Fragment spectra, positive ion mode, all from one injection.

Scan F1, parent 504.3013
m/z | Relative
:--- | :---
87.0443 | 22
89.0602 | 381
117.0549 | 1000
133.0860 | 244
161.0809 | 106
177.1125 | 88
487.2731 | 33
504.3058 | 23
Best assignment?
Likely COC(=O)COCCOCCOCCOCCOCCOCCOCCOCCOCCO (C21H42O12, [M+NH4]+). Likely class: Carboxylic acids and derivatives. (p = 0.79). Elutes at 4.7 min.
Possible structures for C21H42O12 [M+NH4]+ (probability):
  0.79 COC(=O)COCCOCCOCCOCCOCCOCCOCCOCCOCCO
  0.21 other
Assigned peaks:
  504.3058 = C21H46NO12+ precursor
  177.1125 = C8H17O4+ from *CCOCCOCCOCCO
  161.0809 = C7H13O4+
  133.0860 = C6H13O3+ from *CCOCCOCCO
  117.0549 = C5H9O3+
  89.0602 = C4H9O2+ from *CCOCCO

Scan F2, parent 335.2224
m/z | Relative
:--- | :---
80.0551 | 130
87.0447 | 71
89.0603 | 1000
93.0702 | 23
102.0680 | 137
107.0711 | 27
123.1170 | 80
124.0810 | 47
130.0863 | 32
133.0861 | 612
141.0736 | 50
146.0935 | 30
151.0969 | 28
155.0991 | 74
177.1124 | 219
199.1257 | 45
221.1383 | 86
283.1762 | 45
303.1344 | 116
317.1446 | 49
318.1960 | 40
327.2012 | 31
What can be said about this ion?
Likely formula C20H30O4 ([M+H]+, ion C20H31O4+). (p = 0.76). Elutes at 4.8 min.
Possible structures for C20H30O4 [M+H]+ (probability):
  0.27 Prostaglandin J2, CCCCCC(O)C=CC1C(=O)C=CC1CC=CCCCC(=O)O
  0.73 other
Assigned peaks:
  123.1170 = C9H15+
  87.0447 = C4H7O2+

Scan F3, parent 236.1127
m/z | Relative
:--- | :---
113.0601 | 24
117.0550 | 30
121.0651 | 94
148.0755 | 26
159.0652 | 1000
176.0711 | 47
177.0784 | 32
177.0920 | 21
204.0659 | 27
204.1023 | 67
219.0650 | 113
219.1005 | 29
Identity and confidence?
Best ion formula, uncertain: C9H18NO6+. A better scan would help confirm this. (p = 0.85). Elutes at 4.8 min.
Possible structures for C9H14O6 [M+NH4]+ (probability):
  0.24 triacetin, CC(=O)OCC(COC(C)=O)OC(C)=O
  0.76 other
Assigned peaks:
  159.0652 = C7H11O4+
  121.0651 = C8H9O+

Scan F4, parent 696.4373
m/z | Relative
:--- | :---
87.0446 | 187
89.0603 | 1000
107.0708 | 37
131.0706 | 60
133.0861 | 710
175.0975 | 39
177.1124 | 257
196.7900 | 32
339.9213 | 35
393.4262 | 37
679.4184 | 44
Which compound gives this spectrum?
Likely HO-PEG15-OH, OCCOCCOCCOCCOCCOCCOCCOCCOCCOCCOCCOCCOCCOCCOCCO (C30H62O16, [M+NH4]+). Likely class: Organooxygen compounds. (p = 0.89). Elutes at 4.9 min.
Possible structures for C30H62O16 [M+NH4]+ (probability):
  0.89 HO-PEG15-OH, OCCOCCOCCOCCOCCOCCOCCOCCOCCOCCOCCOCCOCCOCCOCCO
  0.11 other
Assigned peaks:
  177.1124 = C8H17O4+ from *CCOCCOCCOCCO
  133.0861 = C6H13O3+ from *CCOCCOCCO
  131.0706 = C6H11O3+
  89.0603 = C4H9O2+ from *CCOCCO
  87.0446 = C4H7O2+

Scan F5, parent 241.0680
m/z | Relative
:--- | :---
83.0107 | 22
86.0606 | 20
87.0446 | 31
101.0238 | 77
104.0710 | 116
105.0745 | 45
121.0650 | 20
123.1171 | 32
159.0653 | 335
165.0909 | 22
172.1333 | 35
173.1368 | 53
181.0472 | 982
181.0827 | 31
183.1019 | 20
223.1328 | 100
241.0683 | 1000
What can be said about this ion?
Likely triacetin, CC(=O)OCC(COC(C)=O)OC(C)=O (C9H14O6, [M+Na]+). Likely class: Glycerolipids. (p = 0.88). Elutes at 4.9 min.
Possible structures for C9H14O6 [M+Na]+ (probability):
  0.88 triacetin, CC(=O)OCC(COC(C)=O)OC(C)=O
  0.12 other
Assigned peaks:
  241.0683 = C9H14NaO6+ precursor
  181.0472 = C7H10NaO4+
  159.0653 = C7H11O4+
  101.0238 = C4H5O3+

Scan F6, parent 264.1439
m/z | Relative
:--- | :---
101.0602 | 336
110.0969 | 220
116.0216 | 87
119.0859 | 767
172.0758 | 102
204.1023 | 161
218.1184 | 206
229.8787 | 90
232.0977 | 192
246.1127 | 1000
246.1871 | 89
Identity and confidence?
Best ion formula, uncertain: C11H22NO6+. This spectrum alone may not be enough to confirm it. Elutes at 4.9 min.

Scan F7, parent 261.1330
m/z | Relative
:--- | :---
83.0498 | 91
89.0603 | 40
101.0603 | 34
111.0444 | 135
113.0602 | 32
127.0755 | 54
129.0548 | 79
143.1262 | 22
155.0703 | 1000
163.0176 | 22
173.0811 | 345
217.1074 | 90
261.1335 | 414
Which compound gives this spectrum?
Likely magnesium adduct ion: MgC12H19N3O2+. (p = 0.65). Elutes at 5.0 min.

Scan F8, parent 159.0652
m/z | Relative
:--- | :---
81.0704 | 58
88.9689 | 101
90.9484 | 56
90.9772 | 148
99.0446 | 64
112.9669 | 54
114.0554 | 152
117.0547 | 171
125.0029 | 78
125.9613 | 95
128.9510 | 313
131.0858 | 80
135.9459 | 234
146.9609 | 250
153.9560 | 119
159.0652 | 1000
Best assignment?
Best ion formula, uncertain: C7H11O4+. May be an in-source fragment. Elutes at 5.1 min.

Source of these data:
Source given for the study: environmental samples
Acquired on: Q Exactive
Preparation in this study: Solid-phase extraction (PPL) of seawater DOM; 2D-LC with first-dimension fractionation, then reversed-phase LC-MS/MS on Q Exactive, acidic and basic conditions.
Setting: surface seawater, pier
Method: acidic mobile phase
Material: seawater dissolved organic matter
Dataset: 2D-DOM I
Repository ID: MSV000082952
